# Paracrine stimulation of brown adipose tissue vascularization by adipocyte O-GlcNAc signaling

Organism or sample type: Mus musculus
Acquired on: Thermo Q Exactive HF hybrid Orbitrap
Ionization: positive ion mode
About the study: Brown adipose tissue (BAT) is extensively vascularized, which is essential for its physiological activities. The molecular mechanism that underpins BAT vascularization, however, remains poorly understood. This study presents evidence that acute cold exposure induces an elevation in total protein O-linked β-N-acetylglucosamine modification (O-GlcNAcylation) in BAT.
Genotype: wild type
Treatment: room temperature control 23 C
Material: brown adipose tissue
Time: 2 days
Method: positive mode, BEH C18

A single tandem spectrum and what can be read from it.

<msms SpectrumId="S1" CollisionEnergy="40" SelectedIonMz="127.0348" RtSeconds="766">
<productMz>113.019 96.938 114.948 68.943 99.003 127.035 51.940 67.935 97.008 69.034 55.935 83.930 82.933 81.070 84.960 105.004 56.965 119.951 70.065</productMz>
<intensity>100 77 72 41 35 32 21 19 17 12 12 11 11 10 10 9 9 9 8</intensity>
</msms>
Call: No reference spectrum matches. Formula: undetermined. Precursor loses C2H4 to 99.003.
